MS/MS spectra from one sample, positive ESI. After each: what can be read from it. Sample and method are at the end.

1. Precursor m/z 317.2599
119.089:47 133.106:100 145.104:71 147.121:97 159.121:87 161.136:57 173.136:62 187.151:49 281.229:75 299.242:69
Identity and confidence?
Ion formula probably C20H33N2O+. Much of the strong signal is not assigned to this ion. It comes off at 319 s.

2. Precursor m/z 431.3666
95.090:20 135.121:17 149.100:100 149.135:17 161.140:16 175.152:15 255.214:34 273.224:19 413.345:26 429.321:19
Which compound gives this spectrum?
Low-mass fragments fit 161.140 C6H17N4O+. It comes off at 432 s.

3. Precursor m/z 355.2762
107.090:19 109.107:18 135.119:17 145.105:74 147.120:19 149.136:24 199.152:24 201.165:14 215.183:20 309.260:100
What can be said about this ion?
Low-mass fragments fit 135.119 C10H15+. Ranked ion formulas (unconfirmed): C20H39N2OS+ (score 0.13, explains 65%). It comes off at 352 s.

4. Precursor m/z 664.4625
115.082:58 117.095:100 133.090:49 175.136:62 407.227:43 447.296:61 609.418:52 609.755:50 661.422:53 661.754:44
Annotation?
Unknown. It comes off at 550 s.

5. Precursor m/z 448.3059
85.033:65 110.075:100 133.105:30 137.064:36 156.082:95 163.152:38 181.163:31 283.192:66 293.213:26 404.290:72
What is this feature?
Low-mass fragments fit 156.082 C11H10N+. It comes off at 266 s.

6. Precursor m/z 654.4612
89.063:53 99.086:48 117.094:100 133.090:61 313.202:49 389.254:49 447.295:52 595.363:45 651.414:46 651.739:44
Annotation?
Ion formula probably C36H64NO9+. It comes off at 563 s.

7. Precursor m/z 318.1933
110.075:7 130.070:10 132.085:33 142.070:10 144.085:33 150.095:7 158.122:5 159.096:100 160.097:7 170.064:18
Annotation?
Ion formula probably C15H28NO6+. This spectrum alone may not be enough to confirm it. Much of the strong signal is not assigned to this ion. It comes off at 217 s.

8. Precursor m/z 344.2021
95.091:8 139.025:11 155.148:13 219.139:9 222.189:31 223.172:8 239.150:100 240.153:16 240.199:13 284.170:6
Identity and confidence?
Ranked ion formulas (unconfirmed): C16H30N3O3S+ (score 0.15, explains 71%). It comes off at 316 s.

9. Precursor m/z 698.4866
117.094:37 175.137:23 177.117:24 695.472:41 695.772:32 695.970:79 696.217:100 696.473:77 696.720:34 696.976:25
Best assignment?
Ion formula probably C38H68NO10+. It comes off at 558 s.

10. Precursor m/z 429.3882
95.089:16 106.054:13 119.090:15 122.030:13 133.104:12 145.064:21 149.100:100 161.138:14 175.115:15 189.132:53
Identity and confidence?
Ranked ion formulas (unconfirmed): C25H53N2OS+ (score 0.30, explains 82%). It comes off at 401 s.

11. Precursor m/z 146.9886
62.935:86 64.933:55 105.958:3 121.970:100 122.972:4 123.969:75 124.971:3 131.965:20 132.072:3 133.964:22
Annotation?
Likely inorganic or metal-containing ion. It comes off at 730 s.

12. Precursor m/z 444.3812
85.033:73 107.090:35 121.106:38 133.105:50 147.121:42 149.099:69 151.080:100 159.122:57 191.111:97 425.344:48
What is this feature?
No annotation. It comes off at 360 s.

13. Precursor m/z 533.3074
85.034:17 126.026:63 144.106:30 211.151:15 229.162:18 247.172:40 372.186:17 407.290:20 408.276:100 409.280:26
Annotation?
Not annotated. It comes off at 272 s.

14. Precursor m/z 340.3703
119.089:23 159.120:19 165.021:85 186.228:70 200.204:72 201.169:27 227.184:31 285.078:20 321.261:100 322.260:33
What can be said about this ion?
No confident match or formula. It comes off at 369 s.

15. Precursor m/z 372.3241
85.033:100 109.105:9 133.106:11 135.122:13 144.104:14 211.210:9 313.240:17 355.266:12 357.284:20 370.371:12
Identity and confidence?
Low-mass fragments fit 144.104 C7H14NO2+. It comes off at 379 s.

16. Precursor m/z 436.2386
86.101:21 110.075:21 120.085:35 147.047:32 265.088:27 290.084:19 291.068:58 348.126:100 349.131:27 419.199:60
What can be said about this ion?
Unknown. It comes off at 219 s.

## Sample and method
Organism or sample type: Mus musculus
Acquired on: impact
Infection phase: post
Method: LC-MS C18 positive ESI, maXis Impact
Extract: 50% methanol
Treatment: uninfected control
Material: feces
Time: day 49 post-infection
Health: healthy
Latitude and longitude as deposited: 32.84 N, 117.26 W
Tags: Chagas, fecal, Trypanosoma cruzi
